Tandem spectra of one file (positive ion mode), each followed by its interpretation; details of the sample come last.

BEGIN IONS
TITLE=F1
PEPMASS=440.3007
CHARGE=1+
71.0491 42 C4H7O+
81.0698 21 C6H9+
85.0283 24 C4H5O2+
95.0855 19 C7H11+
107.0855 20 C8H11+
109.1011 32 C8H13+
111.0805 18 C7H11O+
119.0854 24 C9H11+
121.1011 16
133.1012 16 C10H13+
145.1011 38 C11H13+
147.1167 16 C11H15+
159.1168 28 C12H15+
171.0801 14 C12H11O+
173.0961 32 C12H13O+
187.1480 67 C14H19+
201.1637 100 C15H21+
245.1513 28
261.1849 42 C17H25O2+ loss of C7H17NO4
267.1742 18
285.0756 34
309.1844 14 C21H25O2+ loss of C3H17NO4
327.1947 19 C21H27O3+ loss of C3H15NO3
345.2055 18 C21H29O4+ loss of C3H13NO2
359.2220 20 C22H31O4+ loss of C2H11NO2
377.2324 54 C22H33O5+ loss of C2H9NO
399.2142 37
423.2461 24
END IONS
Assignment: Ion formula probably C24H42NO6+. (p = 0.60). Retention 301 s.

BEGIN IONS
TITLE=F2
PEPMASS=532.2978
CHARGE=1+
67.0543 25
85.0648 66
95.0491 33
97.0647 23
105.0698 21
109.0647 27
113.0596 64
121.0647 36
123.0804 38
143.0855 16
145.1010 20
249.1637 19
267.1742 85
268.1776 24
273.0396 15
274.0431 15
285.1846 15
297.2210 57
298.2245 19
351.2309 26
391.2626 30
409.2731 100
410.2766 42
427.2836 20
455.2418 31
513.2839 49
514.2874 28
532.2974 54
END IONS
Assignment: Precursor loses H2O to 514.2874. Fragments with one fitting formula: 145.1010 C11H13+, 143.0855 C11H11+, 123.0804 C8H11O+, 121.0647 C8H9O+, 113.0596 C6H9O2+, 109.0647 C7H9O+, 105.0698 C8H9+, 97.0647 C6H9O+, 95.0491 C6H7O+, 85.0648 C5H9O+, 67.0543 C5H7+. Formula: undetermined. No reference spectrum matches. Retention 307 s.

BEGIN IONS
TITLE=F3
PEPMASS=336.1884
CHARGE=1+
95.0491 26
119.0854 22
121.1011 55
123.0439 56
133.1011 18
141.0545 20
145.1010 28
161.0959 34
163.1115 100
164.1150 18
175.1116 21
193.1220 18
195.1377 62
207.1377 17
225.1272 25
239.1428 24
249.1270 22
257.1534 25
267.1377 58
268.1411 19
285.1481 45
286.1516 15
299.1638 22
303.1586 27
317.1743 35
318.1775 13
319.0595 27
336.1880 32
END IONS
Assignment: Ion C19H27O5+, likely [M+H]+ of C19H26O5; structure open. What was isolated is the M+1 isotope of that ion. (p = 0.74). Retention 312 s.

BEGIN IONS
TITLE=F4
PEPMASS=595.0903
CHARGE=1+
259.0059 4 C13H7O4S+
272.0677 10 C15H12O5+•
273.0756 100 C15H13O5+
274.0787 9
275.0583 4
287.0007 20
303.0321 3
305.0110 20 C14H9O6S+
306.0158 2
END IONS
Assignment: Ion formula probably C29H23O12S+. (p = 0.60). Retention 314 s.

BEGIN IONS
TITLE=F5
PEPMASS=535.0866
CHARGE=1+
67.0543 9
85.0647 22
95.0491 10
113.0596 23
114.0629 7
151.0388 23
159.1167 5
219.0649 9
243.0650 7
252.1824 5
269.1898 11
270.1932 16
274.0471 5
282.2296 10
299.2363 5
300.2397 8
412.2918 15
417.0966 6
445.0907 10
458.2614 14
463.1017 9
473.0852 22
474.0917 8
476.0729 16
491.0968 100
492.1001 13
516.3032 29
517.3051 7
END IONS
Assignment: Precursor loses CO2 to 491.0968. Fragments with one fitting formula: 159.1167 C12H15+, 113.0596 C6H9O2+, 95.0491 C6H7O+, 85.0647 C5H9O+, 67.0543 C5H7+. Candidate ion formulas, none certain: C27H19O12+ 0.48. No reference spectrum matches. Retention 319 s.

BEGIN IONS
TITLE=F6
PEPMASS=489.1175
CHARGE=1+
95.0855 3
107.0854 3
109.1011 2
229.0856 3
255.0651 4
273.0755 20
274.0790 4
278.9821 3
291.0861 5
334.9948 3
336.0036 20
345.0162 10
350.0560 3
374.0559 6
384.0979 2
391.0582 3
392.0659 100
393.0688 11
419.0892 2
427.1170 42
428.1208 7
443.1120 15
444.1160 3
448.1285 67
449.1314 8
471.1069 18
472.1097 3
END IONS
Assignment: Precursor loses H2O to 471.1069, CH2O2 to 443.1120. Formula: undetermined. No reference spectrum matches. Retention 322 s.

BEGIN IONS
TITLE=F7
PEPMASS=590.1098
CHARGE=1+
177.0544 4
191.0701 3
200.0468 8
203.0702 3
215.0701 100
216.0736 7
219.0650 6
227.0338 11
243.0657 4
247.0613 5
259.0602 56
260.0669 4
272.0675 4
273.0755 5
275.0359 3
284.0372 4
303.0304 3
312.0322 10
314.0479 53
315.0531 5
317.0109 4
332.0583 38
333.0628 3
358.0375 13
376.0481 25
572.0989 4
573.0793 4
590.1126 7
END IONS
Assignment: Candidate ion formulas, none certain: C21H24N3O17+ 0.12. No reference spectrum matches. Retention 325 s.

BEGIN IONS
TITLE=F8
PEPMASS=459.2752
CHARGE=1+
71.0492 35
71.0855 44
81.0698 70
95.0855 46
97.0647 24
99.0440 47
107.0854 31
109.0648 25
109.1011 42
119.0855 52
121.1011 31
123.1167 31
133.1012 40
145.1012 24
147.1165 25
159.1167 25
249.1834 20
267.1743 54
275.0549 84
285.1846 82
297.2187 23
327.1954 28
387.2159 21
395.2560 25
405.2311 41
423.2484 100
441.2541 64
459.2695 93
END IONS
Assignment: Fragments with one fitting formula: 159.1167 C12H15+, 147.1165 C11H15+, 145.1012 C11H13+, 133.1012 C10H13+, 123.1167 C9H15+, 119.0855 C9H11+, 109.1011 C8H13+, 109.0648 C7H9O+, 107.0854 C8H11+, 99.0440 C5H7O2+, 97.0647 C6H9O+, 95.0855 C7H11+, 81.0698 C6H9+, 71.0855 C5H11+, 71.0492 C4H7O+. Formula: undetermined. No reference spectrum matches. Retention 336 s.

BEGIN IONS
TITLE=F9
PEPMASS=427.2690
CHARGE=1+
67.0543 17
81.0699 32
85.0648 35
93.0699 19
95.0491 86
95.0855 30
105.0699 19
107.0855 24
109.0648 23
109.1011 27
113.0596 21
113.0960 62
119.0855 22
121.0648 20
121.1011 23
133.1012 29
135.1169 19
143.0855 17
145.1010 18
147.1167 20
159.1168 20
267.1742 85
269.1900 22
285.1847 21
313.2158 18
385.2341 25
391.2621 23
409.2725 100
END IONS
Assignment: Fragments with one fitting formula: 159.1168 C12H15+, 147.1167 C11H15+, 145.1010 C11H13+, 143.0855 C11H11+, 135.1169 C10H15+, 133.1012 C10H13+, 121.0648 C8H9O+, 119.0855 C9H11+, 113.0960 C7H13O+, 113.0596 C6H9O2+, 109.1011 C8H13+, 109.0648 C7H9O+, 107.0855 C8H11+, 105.0699 C8H9+, 95.0855 C7H11+, 95.0491 C6H7O+, 93.0699 C7H9+, 85.0648 C5H9O+, 81.0699 C6H9+, 67.0543 C5H7+. Formula: undetermined. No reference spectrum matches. Retention 343 s.

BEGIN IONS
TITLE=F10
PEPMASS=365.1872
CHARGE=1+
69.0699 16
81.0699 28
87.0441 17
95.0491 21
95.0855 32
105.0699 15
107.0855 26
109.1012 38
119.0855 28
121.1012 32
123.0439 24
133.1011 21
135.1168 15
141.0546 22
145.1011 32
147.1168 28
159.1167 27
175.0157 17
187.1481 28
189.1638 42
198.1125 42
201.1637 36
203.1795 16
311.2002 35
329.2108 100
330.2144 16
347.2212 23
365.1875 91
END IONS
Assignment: Precursor loses HCl to 329.2108. Fragments with one fitting formula: 159.1167 C12H15+, 147.1168 C11H15+, 145.1011 C11H13+, 141.0546 C7H9O3+, 135.1168 C10H15+, 133.1011 C10H13+, 123.0439 C7H7O2+, 119.0855 C9H11+, 109.1012 C8H13+, 107.0855 C8H11+, 105.0699 C8H9+, 95.0855 C7H11+, 95.0491 C6H7O+, 87.0441 C4H7O2+, 81.0699 C6H9+, 69.0699 C5H9+. Formula: undetermined. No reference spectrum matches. Retention 371 s.

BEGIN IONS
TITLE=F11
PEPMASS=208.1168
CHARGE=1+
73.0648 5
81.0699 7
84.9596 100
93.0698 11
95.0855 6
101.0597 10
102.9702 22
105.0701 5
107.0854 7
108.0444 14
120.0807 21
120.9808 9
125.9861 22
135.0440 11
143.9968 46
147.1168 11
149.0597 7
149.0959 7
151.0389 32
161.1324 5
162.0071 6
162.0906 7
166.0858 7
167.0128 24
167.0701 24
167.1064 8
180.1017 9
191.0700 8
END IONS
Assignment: Fragments with one fitting formula: 161.1324 C12H17+, 147.1168 C11H15+, 120.0807 C8H10N+, 107.0854 C8H11+, 105.0701 C8H9+, 101.0597 C5H9O2+, 95.0855 C7H11+, 93.0698 C7H9+, 81.0699 C6H9+, 73.0648 C4H9O+. Formula: undetermined. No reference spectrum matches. Retention 404 s.

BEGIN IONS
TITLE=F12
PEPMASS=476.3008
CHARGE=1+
57.0702 2
69.0700 5 C5H9+
81.0699 2
83.0855 3
95.0856 2
119.0856 6 C9H11+
135.0442 2
135.0804 23 C9H11O+
161.0960 3
173.0961 12 C12H13O+
191.1067 100 C12H15O2+ (*C(C)(C)c1ccc(OCC2CO2)cc1)
192.1101 7
209.1169 3
309.2059 7 C18H29O4+ (*C(C)(C)c1ccc(OCC(O)COCCOCCCC)cc1)
323.1640 5
END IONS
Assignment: [M+NH4]+ of C27H38O6, probably CCCCOCCOCC(O)COc1ccc(C(C)(C)c2ccc(OCC3CO3)cc2)cc1. Likely class: Benzene and substituted derivatives. (p = 0.76). Retention 406 s.
Chance of each structure for C27H38O6 [M+NH4]+: CCCCOCCOCC(O)COc1ccc(C(C)(C)c2ccc(OCC3CO3)cc2)cc1, p=0.76; other, p=0.24

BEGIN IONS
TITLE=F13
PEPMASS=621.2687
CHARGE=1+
69.0699 20 C5H9+
81.0698 18 C6H9+
93.0699 16 C7H9+
95.0854 34 C7H11+
105.0698 20 C8H9+
107.0855 26 C8H11+
109.1011 32 C8H13+
119.0855 49 C9H11+
121.1011 26
133.1011 37 C10H13+
135.1167 14 C10H15+
147.1167 43 C11H15+
161.1324 16 C12H17+
189.1637 18 C14H21+
191.1794 29 C14H23+
203.1793 100 C15H23+
204.1828 10
273.0390 25 C14H9O6+
274.0466 26 C14H10O6+•
275.0548 67 C14H11O6+
285.0392 30 C15H9O6+
313.2152 13 C21H29O2+
331.2259 10 C21H31O3+
367.0803 14 C20H15O7+
381.0587 12
553.2056 10 C30H33O10+ loss of C5H8
603.2581 19 C35H39O9+ loss of H2O
621.2630 15 C35H41O10+ (precursor)
END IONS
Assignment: Ion formula probably C35H41O10+. Likely class: Prenol lipids. (p = 0.86). Retention 433 s.

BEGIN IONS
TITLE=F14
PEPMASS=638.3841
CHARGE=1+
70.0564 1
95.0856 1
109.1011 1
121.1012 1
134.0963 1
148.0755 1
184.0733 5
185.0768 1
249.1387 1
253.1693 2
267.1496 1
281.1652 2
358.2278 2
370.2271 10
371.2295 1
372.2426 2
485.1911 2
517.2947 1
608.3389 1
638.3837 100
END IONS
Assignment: Fragments with one fitting formula: 134.0963 C9H12N+, 109.1011 C8H13+, 95.0856 C7H11+. Formula: undetermined. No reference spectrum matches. Retention 437 s.

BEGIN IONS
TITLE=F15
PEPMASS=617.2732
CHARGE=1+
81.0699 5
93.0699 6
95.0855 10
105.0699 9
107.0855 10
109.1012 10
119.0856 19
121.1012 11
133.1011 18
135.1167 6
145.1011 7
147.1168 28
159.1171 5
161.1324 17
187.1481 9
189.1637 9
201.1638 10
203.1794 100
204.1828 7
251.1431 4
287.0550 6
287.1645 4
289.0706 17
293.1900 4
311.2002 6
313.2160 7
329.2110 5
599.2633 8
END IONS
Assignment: Candidate ion formulas, none certain: C36H41O9+ 0.83. Top candidate: [M+H]+ of C36H40O9. Under C36H41O9+: fragment formulas: 599.2633 C36H39O8+, 329.2110 C21H29O3+, 313.2160 C21H29O2+, 311.2002 C21H27O2+, 293.1900 C21H25O+, 289.0706 C15H13O6+, 287.0550 C15H11O6+, 251.1431 C18H19O+, 203.1794 C15H23+, 201.1638 C15H21+, 189.1637 C14H21+, 187.1481 C14H19+, 161.1324 C12H17+, 159.1171 C12H15+, 147.1168 C11H15+, 145.1011 C11H13+, 135.1167 C10H15+, 133.1011 C10H13+, 119.0856 C9H11+, 109.1012 C8H13+, 107.0855 C8H11+, 105.0699 C8H9+, 95.0855 C7H11+, 93.0699 C7H9+, 81.0699 C6H9+. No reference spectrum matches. Retention 465 s.

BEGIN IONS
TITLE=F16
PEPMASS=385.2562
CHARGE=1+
57.0702 5 C4H9+
69.0699 7 C5H9+
79.0542 6 C6H7+
81.0699 14 C6H9+
83.0855 5 C6H11+
93.0699 6 C7H9+
95.0856 13 C7H11+
97.0648 8 C6H9O+
107.0856 9 C8H11+
109.0648 58 C7H9O+
109.1012 9 C8H13+
119.0855 5 C9H11+
121.1011 7
135.1168 6 C10H15+
137.0598 5 C8H9O2+
149.1324 6 C11H17+
153.0546 12 C8H9O3+
155.0702 5 C8H11O3+
170.1176 11
171.0651 6 C8H11O4+
173.1323 8 C13H17+
181.0495 100 C9H9O4+
182.0531 7
196.1331 5
199.0603 14 C9H11O5+ loss of C12H26O
214.1073 19
255.1226 12 C13H19O5+ loss of C8H18O
368.2590 16
END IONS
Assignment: Ion formula probably C21H37O6+. (p = 0.63). Retention 477 s.

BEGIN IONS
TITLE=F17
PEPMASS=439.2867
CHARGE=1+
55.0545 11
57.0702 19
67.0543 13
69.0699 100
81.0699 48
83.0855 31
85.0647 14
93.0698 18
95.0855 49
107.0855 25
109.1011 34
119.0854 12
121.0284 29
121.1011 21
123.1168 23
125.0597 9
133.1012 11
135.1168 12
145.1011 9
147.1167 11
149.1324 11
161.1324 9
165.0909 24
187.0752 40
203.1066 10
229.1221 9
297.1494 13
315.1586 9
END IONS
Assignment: Candidate ion formulas, none certain: C25H43O4S+ 0.65. Under C25H43O4S+: main product ions: 229.1221 C15H17O2+, 203.1066 C13H15O2+, 187.0752 C12H11O2+, 165.0909 C10H13O2+, 161.1324 C12H17+, 149.1324 C11H17+, 147.1167 C11H15+, 145.1011 C11H13+, 135.1168 C10H15+, 133.1012 C10H13+, 125.0597 C7H9O2+, 123.1168 C9H15+, 121.0284 C7H5O2+, 119.0854 C9H11+, 109.1011 C8H13+, 107.0855 C8H11+, 95.0855 C7H11+, 93.0698 C7H9+, 85.0647 C5H9O+, 83.0855 C6H11+, 81.0699 C6H9+, 69.0699 C5H9+, 67.0543 C5H7+, 57.0702 C4H9+, 55.0545 C4H7+. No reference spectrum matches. Retention 503 s.

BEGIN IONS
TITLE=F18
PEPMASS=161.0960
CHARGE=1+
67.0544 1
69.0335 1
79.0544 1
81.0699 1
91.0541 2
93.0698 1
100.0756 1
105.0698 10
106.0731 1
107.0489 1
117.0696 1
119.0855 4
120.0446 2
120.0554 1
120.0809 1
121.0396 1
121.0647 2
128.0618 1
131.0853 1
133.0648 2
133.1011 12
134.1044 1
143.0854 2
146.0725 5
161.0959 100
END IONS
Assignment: Precursor loses H2O to 143.0854, CO to 133.1011, C2H4 to 133.0648, C2H2O to 119.0855. Candidate ion formulas, none certain: C11H13O+ 0.95. Under C11H13O+: assigned ions: 143.0854 C11H11+, 133.1011 C10H13+, 133.0648 C9H9O+, 131.0853 C10H11+, 121.0647 C8H9O+, 119.0855 C9H11+, 117.0696 C9H9+, 107.0489 C7H7O+, 105.0698 C8H9+, 93.0698 C7H9+, 91.0541 C7H7+, 81.0699 C6H9+, 79.0544 C6H7+, 69.0335 C4H5O+, 67.0544 C5H7+. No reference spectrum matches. Retention 505 s.

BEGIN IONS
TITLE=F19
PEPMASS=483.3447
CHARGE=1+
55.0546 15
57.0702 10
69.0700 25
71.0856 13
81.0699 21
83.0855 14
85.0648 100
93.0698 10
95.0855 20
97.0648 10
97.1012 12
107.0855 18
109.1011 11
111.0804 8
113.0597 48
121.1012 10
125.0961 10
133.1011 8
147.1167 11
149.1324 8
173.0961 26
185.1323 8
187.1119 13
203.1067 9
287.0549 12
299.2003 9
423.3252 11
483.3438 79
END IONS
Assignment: Candidate ion formulas, none certain: C31H47O4+ 0.71; C29H48NaO4+ 0.15. Top candidate: [M+H]+ of C31H46O4. Under C31H47O4+: fragment formulas: 423.3252 C29H43O2+, 299.2003 C20H27O2+, 203.1067 C13H15O2+, 187.1119 C13H15O+, 185.1323 C14H17+, 173.0961 C12H13O+, 149.1324 C11H17+, 147.1167 C11H15+, 133.1011 C10H13+, 125.0961 C8H13O+, 113.0597 C6H9O2+, 111.0804 C7H11O+, 109.1011 C8H13+, 107.0855 C8H11+, 97.1012 C7H13+, 97.0648 C6H9O+, 95.0855 C7H11+, 93.0698 C7H9+, 85.0648 C5H9O+, 83.0855 C6H11+, 81.0699 C6H9+, 71.0856 C5H11+, 69.0700 C5H9+, 57.0702 C4H9+, 55.0546 C4H7+. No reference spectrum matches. Retention 517 s.

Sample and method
Species: Alternaria
Instrument: Q Exactive
Preparation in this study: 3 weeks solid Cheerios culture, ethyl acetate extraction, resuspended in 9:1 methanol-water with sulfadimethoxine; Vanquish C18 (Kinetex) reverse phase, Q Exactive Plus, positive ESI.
Time: 3 weeks
Extract: ethyl acetate
Material: fungal culture extract
Method: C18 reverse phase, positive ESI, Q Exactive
Data set: Chemical and Genetic Fungal Diversity
Keywords: LCMS, ALTERNARIA
Repository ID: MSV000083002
